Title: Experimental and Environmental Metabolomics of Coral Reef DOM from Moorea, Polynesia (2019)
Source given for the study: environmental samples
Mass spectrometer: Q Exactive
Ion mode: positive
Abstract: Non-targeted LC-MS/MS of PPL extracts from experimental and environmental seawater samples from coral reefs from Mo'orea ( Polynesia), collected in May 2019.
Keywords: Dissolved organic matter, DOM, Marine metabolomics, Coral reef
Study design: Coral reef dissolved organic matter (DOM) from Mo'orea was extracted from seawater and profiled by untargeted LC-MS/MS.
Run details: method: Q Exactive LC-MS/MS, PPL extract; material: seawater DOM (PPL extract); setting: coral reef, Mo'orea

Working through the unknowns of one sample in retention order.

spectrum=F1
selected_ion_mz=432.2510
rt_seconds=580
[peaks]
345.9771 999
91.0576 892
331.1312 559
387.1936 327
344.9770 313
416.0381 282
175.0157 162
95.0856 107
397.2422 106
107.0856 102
Losses from the precursor: C2H7N to 387.1936. Low-mass fragments fit 107.0856 C8H11+, 95.0856 C7H11+.

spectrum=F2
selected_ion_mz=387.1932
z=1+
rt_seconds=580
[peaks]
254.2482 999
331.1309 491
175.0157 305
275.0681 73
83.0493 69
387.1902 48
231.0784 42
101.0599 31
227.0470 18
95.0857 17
Losses from the precursor: C4H8 to 331.1309. Ion C21H27N2O5+, likely [M+H]+ of C21H26N2O5; structure open. Some main peaks are unassigned, so the spectrum may be mixed.

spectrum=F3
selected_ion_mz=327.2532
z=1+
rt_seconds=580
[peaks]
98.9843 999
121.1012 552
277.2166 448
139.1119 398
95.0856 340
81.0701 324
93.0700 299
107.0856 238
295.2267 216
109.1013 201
Losses from the precursor: CH4O to 295.2267. Assigned ions: 277.2166 C18H29O2+, 139.1119 C9H15O+, 121.1012 C9H13+, 95.0856 C7H11+. Ion C19H35O4+, likely [M+H]+ of C19H34O4; structure open. Estimated probability 0.87.

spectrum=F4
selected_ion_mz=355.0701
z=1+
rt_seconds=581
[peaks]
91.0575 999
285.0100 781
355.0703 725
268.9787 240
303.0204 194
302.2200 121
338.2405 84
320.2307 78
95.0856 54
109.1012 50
Low-mass fragments fit 109.1012 C8H13+, 95.0856 C7H11+.

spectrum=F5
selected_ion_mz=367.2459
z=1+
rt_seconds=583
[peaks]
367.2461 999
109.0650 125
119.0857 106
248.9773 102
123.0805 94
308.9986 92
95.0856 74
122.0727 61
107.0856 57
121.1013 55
Ion C19H36NaO5+, likely [M+Na]+ of C19H36O5; structure open. This ion alone may not settle the call. Estimated probability 0.85.

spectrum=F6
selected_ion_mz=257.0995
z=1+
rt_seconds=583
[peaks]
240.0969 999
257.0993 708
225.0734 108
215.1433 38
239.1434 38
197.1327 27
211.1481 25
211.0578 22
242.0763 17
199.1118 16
Losses from the precursor: CH4O to 225.0734. Ion C16H17OS+, likely [M+H]+ of C16H16OS; structure open. Estimated probability 0.89.
Candidates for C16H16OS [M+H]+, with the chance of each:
  4% 3-ethyl-8-methyl-6H-benzo[c]thiochromene 5-oxide, CCc1ccc2c(c1)S(=O)Cc1cc(C)ccc1-2
  3% 2,9,9-trimethylthioxanthene 10-oxide, Cc1ccc2c(c1)C(C)(C)c1ccccc1S2=O
  3% CCc1ccc2c(c1)S(=O)c1cc(CC)ccc1-2 (in silico)
  90% other

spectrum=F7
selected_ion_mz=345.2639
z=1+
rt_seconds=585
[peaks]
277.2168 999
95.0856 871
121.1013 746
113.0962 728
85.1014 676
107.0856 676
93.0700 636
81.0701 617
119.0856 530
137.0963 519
Assigned ions: 277.2168 C18H29O2+, 121.1013 C9H13+, 95.0856 C7H11+. Tentatively the lipid FA 18:1;O3 methyl ester (C19H36O5, [M+H]+). Estimated probability 0.52.

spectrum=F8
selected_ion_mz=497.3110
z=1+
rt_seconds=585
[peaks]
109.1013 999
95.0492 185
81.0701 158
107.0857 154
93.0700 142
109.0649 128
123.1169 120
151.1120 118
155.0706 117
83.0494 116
Fragments: 109.1013 C8H13+, 95.0492 C6H7O+, 81.0701 C6H9+. Ion C27H45O8+, likely [M+H]+ of C27H44O8; structure open. Estimated probability 0.85.
